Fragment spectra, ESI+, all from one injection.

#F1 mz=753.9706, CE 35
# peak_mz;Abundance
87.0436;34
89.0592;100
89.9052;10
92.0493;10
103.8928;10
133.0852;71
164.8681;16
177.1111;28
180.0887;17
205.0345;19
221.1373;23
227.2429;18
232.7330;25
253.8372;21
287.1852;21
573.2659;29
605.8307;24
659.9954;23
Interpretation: Formula: undetermined. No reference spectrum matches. The spectrum may be mixed. Elutes at 9 s.

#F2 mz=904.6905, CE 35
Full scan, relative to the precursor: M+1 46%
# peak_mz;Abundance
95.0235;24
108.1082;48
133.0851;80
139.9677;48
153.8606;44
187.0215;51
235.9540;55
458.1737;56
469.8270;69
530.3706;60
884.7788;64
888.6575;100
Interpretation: Formula: undetermined. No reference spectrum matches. Elutes at 11 s.

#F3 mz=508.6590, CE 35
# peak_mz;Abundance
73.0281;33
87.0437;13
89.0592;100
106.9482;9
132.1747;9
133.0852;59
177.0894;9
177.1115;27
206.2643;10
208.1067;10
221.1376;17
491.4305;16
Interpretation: Formula: undetermined. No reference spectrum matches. The spectrum may be mixed. Elutes at 11 s.

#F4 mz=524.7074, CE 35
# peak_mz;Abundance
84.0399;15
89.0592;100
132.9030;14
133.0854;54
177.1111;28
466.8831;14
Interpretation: Formula: undetermined. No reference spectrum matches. The spectrum may be mixed. Elutes at 11 s.

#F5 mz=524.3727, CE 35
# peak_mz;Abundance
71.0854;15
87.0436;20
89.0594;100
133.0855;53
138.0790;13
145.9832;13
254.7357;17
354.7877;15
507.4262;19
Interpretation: Formula: undetermined. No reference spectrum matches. The spectrum may be mixed. Elutes at 12 s.

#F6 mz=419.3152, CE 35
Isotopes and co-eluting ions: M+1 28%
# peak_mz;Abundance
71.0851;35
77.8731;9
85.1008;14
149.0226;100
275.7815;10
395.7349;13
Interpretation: Fragments: 149.0226 C8H5O3+, 85.1008 C6H13+, 71.0851 C5H11+. Ion C26H43O4+, likely [M+H]+ of C26H42O4; structure open. Class: Benzene and substituted derivatives. Elutes at 12 s.
Possible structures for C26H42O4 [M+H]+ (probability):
  Diisononyl phthalate, CC(C)CCCCCCOC(=O)c1ccccc1C(=O)OCCCCCCC(C)C, p=0.30
  Bis(3,5,5-trimethylhexyl) phthalate, CC(CCOC(=O)c1ccccc1C(=O)OCCC(C)CC(C)(C)C)CC(C)(C)C, p=0.05
  bis(2,4-dimethylheptyl) benzene-1,2-dicarboxylate, CCCC(C)CC(C)COC(=O)c1ccccc1C(=O)OCC(C)CC(C)CCC, p=0.03
  something else, p=0.62

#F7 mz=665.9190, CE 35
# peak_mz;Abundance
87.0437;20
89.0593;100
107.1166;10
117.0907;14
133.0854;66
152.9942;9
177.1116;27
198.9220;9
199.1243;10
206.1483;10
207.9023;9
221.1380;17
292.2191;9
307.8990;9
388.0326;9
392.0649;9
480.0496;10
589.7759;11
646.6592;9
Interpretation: Formula: undetermined. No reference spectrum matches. The spectrum may be mixed. Elutes at 13 s.

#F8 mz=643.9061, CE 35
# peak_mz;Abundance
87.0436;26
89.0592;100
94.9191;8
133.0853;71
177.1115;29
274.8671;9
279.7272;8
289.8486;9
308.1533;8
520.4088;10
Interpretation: Formula: undetermined. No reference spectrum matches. The spectrum may be mixed. Elutes at 13 s.

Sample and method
Species: Homo sapiens
MS platform: Obitrap ID-X Tribrid
Sample metadata: clinical group: deceased body donor; material: tibial bone; time: 790 days post-mortem; decomposition stage: Skeletonised; method: HILIC, positive ESI, metabolomics
Data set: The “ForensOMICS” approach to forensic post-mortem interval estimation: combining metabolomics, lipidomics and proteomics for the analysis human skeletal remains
